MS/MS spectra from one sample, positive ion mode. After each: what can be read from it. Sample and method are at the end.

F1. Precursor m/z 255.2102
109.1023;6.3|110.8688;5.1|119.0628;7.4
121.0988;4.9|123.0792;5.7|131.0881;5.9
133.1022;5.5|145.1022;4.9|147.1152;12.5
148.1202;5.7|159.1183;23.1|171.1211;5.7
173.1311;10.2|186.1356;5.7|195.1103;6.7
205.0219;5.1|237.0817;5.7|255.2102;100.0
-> The ion is C19H27+. This ion alone may not settle the call. Retention 224 s.

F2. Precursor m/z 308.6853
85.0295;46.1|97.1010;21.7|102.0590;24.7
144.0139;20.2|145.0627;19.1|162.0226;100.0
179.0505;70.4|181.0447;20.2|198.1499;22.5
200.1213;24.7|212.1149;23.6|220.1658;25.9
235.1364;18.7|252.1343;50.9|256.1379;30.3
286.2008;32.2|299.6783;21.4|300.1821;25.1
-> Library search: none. No confident formula. Fragments with one fitting formula: 97.1010 C7H13+, 85.0295 C4H5O2+. Retention 219 s.

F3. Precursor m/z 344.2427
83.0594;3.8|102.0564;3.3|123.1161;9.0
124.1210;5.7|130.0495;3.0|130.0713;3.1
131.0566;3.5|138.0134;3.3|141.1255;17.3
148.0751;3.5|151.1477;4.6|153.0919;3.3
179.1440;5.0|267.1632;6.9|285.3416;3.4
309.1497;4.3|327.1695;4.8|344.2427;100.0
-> Ion formula probably C18H34NO5+. A better scan would help confirm this. Retention 227 s.

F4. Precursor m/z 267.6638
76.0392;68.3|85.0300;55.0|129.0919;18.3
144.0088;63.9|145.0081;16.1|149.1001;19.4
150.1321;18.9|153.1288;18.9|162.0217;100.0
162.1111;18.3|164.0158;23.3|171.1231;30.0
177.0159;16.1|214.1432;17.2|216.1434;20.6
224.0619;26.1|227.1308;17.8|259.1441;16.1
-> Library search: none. No confident formula. Retention 225 s.

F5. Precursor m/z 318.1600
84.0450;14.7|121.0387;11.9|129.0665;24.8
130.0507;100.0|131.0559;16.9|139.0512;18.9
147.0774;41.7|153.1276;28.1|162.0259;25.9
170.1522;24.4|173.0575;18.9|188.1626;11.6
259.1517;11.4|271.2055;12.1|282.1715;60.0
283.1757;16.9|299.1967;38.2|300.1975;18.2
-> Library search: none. No confident formula. Fragments with one fitting formula: 84.0450 C4H6NO+. Retention 219 s.

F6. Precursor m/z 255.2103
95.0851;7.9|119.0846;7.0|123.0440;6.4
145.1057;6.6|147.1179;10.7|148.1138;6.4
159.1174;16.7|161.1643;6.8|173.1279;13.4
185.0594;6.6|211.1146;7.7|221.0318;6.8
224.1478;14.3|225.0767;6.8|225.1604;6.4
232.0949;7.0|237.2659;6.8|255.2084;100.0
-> The ion is C19H27+. This ion alone may not settle the call. Retention 226 s.

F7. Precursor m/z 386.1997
95.0871;20.4 = C7H11+|122.0266;53.7|133.1027;58.6 = C10H13+
135.1183;24.7 = C10H15+|145.1021;21.0 = C11H13+|153.0771;22.2 = C5H13O5+
169.0866;28.4 = C9H13O3+|178.0721;21.0 = C6H12NO5+|188.1744;25.3
247.1714;30.9|249.1348;24.7|249.1864;100.0
250.1669;20.4 = C11H24NO5+|265.1812;33.3|309.0985;22.2
331.1691;21.0|384.2459;22.8|386.1985;61.7 = precursor
-> Ion formula probably C19H32NO5S+. This ion alone may not settle the call. Confidence 0.78. Retention 226 s.

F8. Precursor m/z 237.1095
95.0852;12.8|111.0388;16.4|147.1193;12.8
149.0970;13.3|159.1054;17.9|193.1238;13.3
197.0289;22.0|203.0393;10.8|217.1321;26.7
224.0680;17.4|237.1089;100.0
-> The ion is C11H18NaO4+. This ion alone may not settle the call. Retention 226 s.

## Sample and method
Organism: Homo sapiens
Acquired on: maXis
Clinical group: healthy
Time: Week 7
Material: skin swab, armpit
Method: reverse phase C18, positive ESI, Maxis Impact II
Study: Lululemon clothes study
MassIVE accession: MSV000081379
